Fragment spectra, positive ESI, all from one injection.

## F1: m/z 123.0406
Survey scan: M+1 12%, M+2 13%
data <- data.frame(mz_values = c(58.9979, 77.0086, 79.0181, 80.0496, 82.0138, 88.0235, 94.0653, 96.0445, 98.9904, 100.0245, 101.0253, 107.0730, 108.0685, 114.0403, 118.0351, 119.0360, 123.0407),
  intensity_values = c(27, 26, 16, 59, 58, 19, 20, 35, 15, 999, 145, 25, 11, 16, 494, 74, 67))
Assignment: Reads as magnesium adduct ion (MgC4H7N2O+). Retention 22.5 min. CE 53.

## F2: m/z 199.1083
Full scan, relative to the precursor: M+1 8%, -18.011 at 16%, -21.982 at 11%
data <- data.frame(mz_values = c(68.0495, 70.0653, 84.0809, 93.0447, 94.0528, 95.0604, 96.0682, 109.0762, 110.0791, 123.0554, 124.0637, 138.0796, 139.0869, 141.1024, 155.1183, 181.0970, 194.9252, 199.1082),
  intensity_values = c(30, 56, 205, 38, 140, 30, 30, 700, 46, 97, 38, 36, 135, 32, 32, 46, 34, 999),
  ion = c("C4H6N+", "C4H8N+", "C5H10N+", "C5H5N2+", "C5H6N2+•", "C5H7N2+", NA, "C6H9N2+ (loss of C3H6O3)", NA, "C6H7N2O+ (loss of C3H8O2)", NA, NA, "C7H11N2O+ (loss of C2H4O2)", "C7H13N2O+ (loss of C2H2O2)", "C8H15N2O+ (loss of CO2)", "C9H13N2O2+ (loss of H2O)", NA, "C9H15N2O3+ (precursor)"))
Assignment: Ion formula probably C9H15N2O3+. A better scan would help confirm this. Retention 22.5 min. CE 53.

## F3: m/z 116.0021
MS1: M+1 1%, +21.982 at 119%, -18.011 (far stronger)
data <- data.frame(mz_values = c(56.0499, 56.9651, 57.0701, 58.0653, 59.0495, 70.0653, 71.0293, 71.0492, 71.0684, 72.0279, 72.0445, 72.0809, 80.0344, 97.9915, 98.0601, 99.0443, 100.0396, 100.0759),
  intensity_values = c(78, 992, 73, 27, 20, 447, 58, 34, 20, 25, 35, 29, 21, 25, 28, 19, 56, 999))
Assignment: Reads as calcium adduct ion (CaC2H6NO2+). Retention 22.5 min. CE 53.

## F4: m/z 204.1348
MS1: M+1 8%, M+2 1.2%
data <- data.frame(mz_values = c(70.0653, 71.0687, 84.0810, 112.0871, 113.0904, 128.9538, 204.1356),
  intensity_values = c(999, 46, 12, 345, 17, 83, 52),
  ion = c("C4H8N+", NA, NA, "C5H10N3+ (loss of C3H8O3)", NA, NA, "C8H18N3O3+ (precursor)"))
Assignment: Ion formula probably C8H18N3O3+. Retention 22.5 min. CE 53.

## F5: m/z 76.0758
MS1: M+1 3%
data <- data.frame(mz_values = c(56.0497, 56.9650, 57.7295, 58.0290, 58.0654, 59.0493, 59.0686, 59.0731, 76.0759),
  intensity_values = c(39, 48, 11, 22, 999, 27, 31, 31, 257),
  ion = c(NA, NA, NA, NA, "C3H8N+ (loss of H2O)", NA, NA, NA, "C3H10NO+ (precursor)"))
Assignment: Ion C3H10NO+, likely [M+H]+ of C3H9NO; structure open. Retention 22.6 min. CE 53.
Chance of each structure for C3H9NO [M+H]+: 1-Amino-2-propanol, CC(O)CN 26%; 3-Amino-1-propanol, NCCCO 10%; Alaninol, CC(N)CO 5%; none of these 59%

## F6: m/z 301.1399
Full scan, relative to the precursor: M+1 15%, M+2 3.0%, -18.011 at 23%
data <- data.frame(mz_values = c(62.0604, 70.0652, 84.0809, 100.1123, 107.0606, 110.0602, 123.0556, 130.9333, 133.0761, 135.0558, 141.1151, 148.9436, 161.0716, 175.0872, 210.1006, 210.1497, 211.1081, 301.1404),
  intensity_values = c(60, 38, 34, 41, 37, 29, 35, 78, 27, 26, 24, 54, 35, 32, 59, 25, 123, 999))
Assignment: Fragments with one fitting formula: 133.0761 C8H9N2+, 123.0556 C6H7N2O+, 110.0602 C6H8NO+, 107.0606 C6H7N2+, 100.1123 C6H14N+, 84.0809 C5H10N+, 70.0652 C4H8N+, 62.0604 C2H8NO+. No confident formula. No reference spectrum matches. Retention 22.6 min. CE 53.

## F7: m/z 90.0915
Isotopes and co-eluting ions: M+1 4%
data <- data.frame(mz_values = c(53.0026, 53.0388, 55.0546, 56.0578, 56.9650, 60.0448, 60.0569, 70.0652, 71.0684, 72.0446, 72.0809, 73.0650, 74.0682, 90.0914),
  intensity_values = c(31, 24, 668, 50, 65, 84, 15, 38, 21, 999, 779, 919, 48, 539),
  ion = c(NA, NA, "C4H7+ (loss of H2O + NH3)", NA, NA, "C2H6NO+ (loss of C2H6)", NA, NA, NA, NA, "C4H10N+ (loss of H2O)", "C4H9O+ (loss of NH3)", NA, "C4H12NO+ (precursor)"))
Assignment: Ion C4H12NO+, likely [M+H]+ of C4H11NO; structure open. Retention 22.6 min. CE 53.
Chance of each structure for C4H11NO [M+H]+: 4-Amino-1-butanol, NCCCCO 25%; butan-2-yl(oxido)azanium, CCC(C)[NH2+][O-] 6%; 1-aminobutan-2-ol, CCC(O)CN 6%; Dimethylethanolamine, CN(C)CCO 4%; 2-aminobutan-1-ol, CCC(N)CO 3%; none of these 56%

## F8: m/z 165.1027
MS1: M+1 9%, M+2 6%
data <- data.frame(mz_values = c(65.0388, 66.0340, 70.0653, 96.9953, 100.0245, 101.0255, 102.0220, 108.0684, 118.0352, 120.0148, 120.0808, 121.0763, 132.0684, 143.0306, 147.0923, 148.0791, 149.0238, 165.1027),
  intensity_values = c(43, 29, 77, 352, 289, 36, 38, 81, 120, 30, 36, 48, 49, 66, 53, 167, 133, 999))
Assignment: Ion formula probably C9H13N2O+. Retention 22.6 min. CE 53.

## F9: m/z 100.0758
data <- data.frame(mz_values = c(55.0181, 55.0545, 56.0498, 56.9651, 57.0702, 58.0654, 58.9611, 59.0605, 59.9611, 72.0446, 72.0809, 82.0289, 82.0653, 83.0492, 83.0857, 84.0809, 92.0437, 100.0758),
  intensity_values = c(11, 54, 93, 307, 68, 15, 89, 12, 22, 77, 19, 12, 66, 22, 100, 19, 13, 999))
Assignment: Composition C5H10NO+; not identified further. The spectrum may be mixed. Retention 22.7 min. CE 53.

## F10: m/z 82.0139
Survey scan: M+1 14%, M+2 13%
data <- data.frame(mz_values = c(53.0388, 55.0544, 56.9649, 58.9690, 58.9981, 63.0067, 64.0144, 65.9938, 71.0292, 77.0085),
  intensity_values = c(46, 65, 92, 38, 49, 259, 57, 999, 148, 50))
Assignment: Reads as magnesium adduct ion (MgC2H4NO+). Retention 22.7 min. CE 53.

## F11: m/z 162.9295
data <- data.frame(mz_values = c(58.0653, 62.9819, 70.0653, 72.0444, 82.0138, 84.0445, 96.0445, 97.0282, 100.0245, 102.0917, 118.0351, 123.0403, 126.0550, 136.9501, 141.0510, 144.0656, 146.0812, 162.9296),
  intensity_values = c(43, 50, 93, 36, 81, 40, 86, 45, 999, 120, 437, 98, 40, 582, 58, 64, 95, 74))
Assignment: No confident formula. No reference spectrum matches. Retention 22.8 min. CE 53.

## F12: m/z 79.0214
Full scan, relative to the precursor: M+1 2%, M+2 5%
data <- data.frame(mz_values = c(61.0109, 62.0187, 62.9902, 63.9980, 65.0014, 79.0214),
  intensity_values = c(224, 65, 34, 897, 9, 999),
  ion = c("C2H5S+ (loss of H2O)", NA, NA, NA, NA, "C2H7OS+ (precursor)"))
Assignment: Dimethyl sulfoxide, C[S+](C)[O-]; C2H6OS, [M+H]+. No standard was run. Retention 22.8 min. CE 53.
Chance of each structure for C2H6OS [M+H]+: Dimethyl sulfoxide, C[S+](C)[O-] 90%; none of these 10%

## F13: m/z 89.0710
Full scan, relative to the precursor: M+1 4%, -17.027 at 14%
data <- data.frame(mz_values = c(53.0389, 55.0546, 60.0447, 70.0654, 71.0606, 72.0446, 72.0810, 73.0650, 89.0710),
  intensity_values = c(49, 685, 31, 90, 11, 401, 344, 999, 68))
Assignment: Ion C3H9N2O+, likely [M+H]+ of C3H8N2O; structure open. Much of the strong signal is not assigned to this ion. Retention 22.8 min. CE 53.

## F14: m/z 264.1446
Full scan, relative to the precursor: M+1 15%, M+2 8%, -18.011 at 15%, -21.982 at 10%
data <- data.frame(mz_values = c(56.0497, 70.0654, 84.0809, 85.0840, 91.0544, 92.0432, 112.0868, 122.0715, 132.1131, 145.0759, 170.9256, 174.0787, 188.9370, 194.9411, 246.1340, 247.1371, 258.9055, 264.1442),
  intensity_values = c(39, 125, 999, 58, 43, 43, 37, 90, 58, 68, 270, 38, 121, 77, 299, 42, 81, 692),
  ion = c(NA, "C4H8N+", "C5H10N+", NA, "C7H7+", NA, NA, NA, NA, NA, NA, NA, NA, NA, "C11H20NO5+ (loss of H2O)", NA, NA, "C11H22NO6+ (precursor)"))
Assignment: Ion formula probably C11H22NO6+. This spectrum alone may not be enough to confirm it. Retention 22.8 min. CE 53.
Chance of each structure for C11H21NO6 [M+H]+: CC(C)CC(NCC(=O)C(O)C(O)CO)C(=O)O 10%; CC(C)CC(NCC1(O)OCC(O)C1O)C(=O)O (in silico) 3%; none of these 87%

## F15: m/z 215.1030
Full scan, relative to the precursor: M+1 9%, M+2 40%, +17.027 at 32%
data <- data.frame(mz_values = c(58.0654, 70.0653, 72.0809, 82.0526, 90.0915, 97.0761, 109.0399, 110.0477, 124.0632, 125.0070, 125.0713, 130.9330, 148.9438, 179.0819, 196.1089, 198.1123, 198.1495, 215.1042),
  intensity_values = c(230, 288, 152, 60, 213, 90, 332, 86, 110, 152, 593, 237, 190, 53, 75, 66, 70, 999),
  ion = c("C3H8N+", "C4H8N+", "C4H10N+", NA, "C4H12NO+", "C5H9N2+", "C5H5N2O+", "C5H6N2O+•", "C6H8N2O+•", NA, "C6H9N2O+ (loss of C3H6O3)", NA, NA, "C9H11N2O2+ (loss of 2 H2O)", NA, NA, NA, "C9H15N2O4+ (precursor)"))
Assignment: Ion formula probably C9H15N2O4+. Retention 22.8 min. CE 53.

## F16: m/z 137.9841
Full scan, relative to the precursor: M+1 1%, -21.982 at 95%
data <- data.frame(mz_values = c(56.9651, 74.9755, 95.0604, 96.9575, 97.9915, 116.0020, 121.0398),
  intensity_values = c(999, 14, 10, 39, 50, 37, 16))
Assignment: Reads as inorganic or metal-containing ion. Retention 22.9 min. CE 53.

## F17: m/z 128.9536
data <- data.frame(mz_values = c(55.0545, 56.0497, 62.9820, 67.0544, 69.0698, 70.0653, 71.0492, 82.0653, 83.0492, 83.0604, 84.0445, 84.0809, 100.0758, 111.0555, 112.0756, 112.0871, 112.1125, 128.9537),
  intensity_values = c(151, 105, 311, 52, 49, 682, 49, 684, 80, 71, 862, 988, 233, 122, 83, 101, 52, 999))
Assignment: No confident formula. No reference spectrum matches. Retention 22.9 min. CE 53.

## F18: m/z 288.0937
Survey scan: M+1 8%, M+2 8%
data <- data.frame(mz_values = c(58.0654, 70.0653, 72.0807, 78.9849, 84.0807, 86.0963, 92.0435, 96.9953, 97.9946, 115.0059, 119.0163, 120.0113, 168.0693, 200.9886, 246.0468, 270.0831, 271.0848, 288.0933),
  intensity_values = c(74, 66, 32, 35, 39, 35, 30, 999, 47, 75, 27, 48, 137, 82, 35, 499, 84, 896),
  ion = c("C3H8N+", "C4H8N+", NA, NA, NA, NA, NA, "CH5O3S+", NA, NA, NA, "C3H6NO2S+", "C5H14NO3S+", "C4H9O5S2+ (loss of C5H13N)", NA, "C9H20NO4S2+ (loss of H2O)", NA, "C9H22NO5S2+ (precursor)"))
Assignment: Ion formula probably C9H22NO5S2+. Retention 22.9 min. CE 53.

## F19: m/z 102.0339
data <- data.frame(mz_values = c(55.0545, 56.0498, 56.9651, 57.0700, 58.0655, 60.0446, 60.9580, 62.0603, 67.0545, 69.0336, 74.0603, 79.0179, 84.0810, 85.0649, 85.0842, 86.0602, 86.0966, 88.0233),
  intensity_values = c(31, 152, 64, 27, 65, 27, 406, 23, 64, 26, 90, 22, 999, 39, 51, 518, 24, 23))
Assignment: No confident formula. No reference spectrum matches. The spectrum may be mixed. Retention 22.9 min. CE 53.

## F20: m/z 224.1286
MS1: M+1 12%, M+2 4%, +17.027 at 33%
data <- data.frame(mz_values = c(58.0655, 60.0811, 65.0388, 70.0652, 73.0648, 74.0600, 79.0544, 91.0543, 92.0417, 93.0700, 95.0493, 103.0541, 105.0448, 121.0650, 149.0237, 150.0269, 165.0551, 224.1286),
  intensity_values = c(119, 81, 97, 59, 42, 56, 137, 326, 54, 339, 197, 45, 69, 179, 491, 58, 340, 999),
  ion = c("C3H8N+", "C3H10N+", "C5H5+", "C4H8N+", "C4H9O+", "C3H8NO+", "C6H7+", "C7H7+", NA, "C7H9+", "C6H7O+", "C8H7+", NA, "C8H9O+", NA, NA, "C9H9O3+ (loss of C3H9N)", "C12H18NO3+ (precursor)"))
Assignment: Composition C12H18NO3+; not identified further. Retention 22.9 min. CE 53.
Chance of each structure for C12H18NO3 [M]+: tyrosine betaine, C[N+](C)(C)C(Cc1ccc(O)cc1)C(=O)O 10%; C[N+](C)(C)CC(OC(=O)O)c1ccccc1 (in silico) 5%; none of these 85%

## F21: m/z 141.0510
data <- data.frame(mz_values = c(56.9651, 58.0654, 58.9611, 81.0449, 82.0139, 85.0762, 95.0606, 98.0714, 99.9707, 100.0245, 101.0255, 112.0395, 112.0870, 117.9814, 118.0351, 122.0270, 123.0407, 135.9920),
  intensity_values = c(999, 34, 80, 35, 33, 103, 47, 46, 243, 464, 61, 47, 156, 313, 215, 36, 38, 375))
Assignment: No confident formula. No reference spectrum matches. The spectrum may be mixed. Retention 23.0 min. CE 53.

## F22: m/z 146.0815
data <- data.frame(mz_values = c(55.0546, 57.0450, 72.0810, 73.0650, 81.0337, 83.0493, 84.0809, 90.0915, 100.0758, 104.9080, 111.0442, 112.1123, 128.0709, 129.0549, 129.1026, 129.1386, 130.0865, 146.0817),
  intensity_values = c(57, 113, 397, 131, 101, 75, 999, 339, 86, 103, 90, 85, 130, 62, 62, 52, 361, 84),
  ion = c("C4H7+ (loss of C2H5NO3)", NA, "C4H10N+ (loss of C2H2O3)", "C4H9O+ (loss of C2H3NO2)", "C5H5O+ (loss of CH7NO2)", "C5H7O+ (loss of CH5NO2)", "C5H10N+ (loss of CH2O3)", "C4H12NO+ (loss of C2O2)", "C5H10NO+ (loss of CH2O2)", NA, "C6H7O2+ (loss of H2O + NH3)", NA, "C6H10NO2+ (loss of H2O)", "C6H9O3+ (loss of NH3)", NA, NA, NA, "C6H12NO3+ (precursor)"))
Assignment: Ion C6H12NO3+, likely [M+H]+ of C6H11NO3; structure open. The spectrum may be mixed. Retention 23.0 min. CE 53.
Chance of each structure for C6H11NO3 [M+H]+: 2-amino-5-hydroxyhex-5-enoic acid, C=C(O)CCC(N)C(=O)O 5%; 2-amino-3-(hydroxymethyl)pent-3-enoic acid, CC=C(CO)C(N)C(=O)O 4%; 6-amino-2-oxohexanoic acid, NCCCCC(=O)C(=O)O 4%; none of these 87%

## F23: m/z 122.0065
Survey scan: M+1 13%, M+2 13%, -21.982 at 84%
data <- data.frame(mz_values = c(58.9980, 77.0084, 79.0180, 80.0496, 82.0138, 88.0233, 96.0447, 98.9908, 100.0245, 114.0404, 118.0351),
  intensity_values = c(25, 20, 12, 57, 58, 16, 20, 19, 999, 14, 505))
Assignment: Reads as magnesium adduct ion (MgC2H5NO2Na+). Retention 23.0 min. CE 53.

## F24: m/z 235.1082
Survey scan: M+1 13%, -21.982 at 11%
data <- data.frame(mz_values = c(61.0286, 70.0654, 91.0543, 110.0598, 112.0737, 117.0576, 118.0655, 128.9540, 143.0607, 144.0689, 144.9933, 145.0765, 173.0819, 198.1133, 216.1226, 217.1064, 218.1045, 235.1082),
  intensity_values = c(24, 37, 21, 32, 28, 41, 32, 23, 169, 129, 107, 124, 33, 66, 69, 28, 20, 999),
  ion = c("C2H5O2+", "C4H8N+", "C7H7+", "C6H8NO+", NA, "C8H7N+•", "C8H8N+", NA, "C9H7N2+ (loss of C3H8O3)", "C9H8N2+•", NA, "C9H9N2+ (loss of C3H6O3)", NA, NA, NA, NA, "C12H14N2O2+•", "C12H15N2O3+ (precursor)"))
Assignment: Ion formula probably C12H15N2O3+. Retention 23.0 min. CE 53.
Chance of each structure for C12H14N2O3 [M+H]+: 2-(2',3',4'-trihydroxybutyl)quinoxaline, OCC(O)C(O)Cc1cnc2ccccc2n1 39%; none of these 61%

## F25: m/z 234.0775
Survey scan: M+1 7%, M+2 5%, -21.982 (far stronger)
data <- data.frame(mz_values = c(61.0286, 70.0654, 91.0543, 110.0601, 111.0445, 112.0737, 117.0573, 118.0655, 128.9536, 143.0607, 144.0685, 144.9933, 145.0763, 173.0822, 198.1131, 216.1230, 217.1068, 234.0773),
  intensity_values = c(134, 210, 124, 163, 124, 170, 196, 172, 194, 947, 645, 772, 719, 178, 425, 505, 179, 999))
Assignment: Ion formula probably C7H17NNaO4S+. This spectrum alone may not be enough to confirm it. Retention 23.0 min. CE 53.

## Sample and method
Source given for the study: Mus musculus
MS platform: Thermo Q Exactive Orbitrap
Run details: material: Feces; chromatography: HILIC; Merck SeQuant ZIC-pHILIC (150 x 2.1mm,5um)
Data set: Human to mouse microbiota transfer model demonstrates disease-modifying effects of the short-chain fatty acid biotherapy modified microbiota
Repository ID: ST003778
